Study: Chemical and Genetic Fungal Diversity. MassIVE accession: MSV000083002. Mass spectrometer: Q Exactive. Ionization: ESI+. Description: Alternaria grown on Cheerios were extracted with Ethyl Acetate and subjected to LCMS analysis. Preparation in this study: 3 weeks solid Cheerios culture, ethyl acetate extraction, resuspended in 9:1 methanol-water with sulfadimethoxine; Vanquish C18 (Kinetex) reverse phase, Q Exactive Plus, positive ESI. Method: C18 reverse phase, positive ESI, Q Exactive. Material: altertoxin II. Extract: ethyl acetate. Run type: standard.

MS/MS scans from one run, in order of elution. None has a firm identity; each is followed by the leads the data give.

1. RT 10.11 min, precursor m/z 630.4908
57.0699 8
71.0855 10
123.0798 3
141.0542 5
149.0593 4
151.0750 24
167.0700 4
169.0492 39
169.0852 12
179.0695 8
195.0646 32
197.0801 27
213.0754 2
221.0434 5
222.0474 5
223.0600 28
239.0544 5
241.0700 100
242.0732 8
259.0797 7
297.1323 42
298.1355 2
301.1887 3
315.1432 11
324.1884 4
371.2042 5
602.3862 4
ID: C35H68NO8+; most likely C35H64O8 as [M+NH4]+. No structure assigned.
Peak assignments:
m/z 57.0699 C4H9+
m/z 71.0855 C5H11+
m/z 141.0542 C7H9O3+
m/z 151.0750 C9H11O2+
m/z 167.0700 C9H11O3+
m/z 169.0492 C8H9O4+
m/z 169.0852 C9H13O3+
m/z 179.0695 C10H11O3+
m/z 195.0646 C10H11O4+
m/z 197.0801 C10H13O4+
m/z 221.0434 C11H9O5+
m/z 223.0600 C11H11O5+
m/z 239.0544 C11H11O6+
m/z 241.0700 C11H13O6+
m/z 259.0797 C11H15O7+
m/z 297.1323 C15H21O6+
m/z 315.1432 C15H23O7+

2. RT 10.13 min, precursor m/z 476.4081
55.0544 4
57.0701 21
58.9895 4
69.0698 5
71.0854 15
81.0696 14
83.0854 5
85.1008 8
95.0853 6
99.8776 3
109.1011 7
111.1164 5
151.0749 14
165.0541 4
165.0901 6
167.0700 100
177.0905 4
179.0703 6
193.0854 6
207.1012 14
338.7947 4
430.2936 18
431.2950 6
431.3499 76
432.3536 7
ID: Neutral losses: C2H7N to 431.3499. Tentative formulas, best first: C30H54NO3+ (score 0.80, explains 87%). Top candidate: [M+H]+ of C30H53NO3. Under C30H54NO3+: peaks explained: 431.3499 C28H47O3+, 207.1012 C12H15O3+, 193.0854 C11H13O3+, 179.0703 C10H11O3+, 167.0700 C9H11O3+, 165.0901 C10H13O2+, 165.0541 C9H9O3+, 151.0749 C9H11O2+, 111.1164 C8H15+, 109.1011 C8H13+, 95.0853 C7H11+, 85.1008 C6H13+, 83.0854 C6H11+, 81.0696 C6H9+, 71.0854 C5H11+, 69.0698 C5H9+, 57.0701 C4H9+, 55.0544 C4H7+. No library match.

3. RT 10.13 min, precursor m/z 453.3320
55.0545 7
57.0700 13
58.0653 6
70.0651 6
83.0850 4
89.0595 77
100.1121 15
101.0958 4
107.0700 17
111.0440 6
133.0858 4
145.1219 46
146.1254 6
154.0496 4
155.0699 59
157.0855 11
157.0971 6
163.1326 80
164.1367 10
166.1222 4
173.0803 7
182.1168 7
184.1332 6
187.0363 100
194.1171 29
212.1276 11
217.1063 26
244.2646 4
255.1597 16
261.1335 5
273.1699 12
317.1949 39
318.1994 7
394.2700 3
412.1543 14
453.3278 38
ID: By mass alone: 163.1326 C8H19O3+, 157.0971 C7H13N2O2+, 157.0855 C8H13O3+, 155.0699 C8H11O3+, 145.1219 C8H17O2+, 111.0440 C6H7O2+, 107.0700 C4H11O3+, 100.1121 C6H14N+, 89.0595 C4H9O2+, 70.0651 C4H8N+, 58.0653 C3H8N+, 57.0700 C4H9+, 55.0545 C4H7+. No formula scored well. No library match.
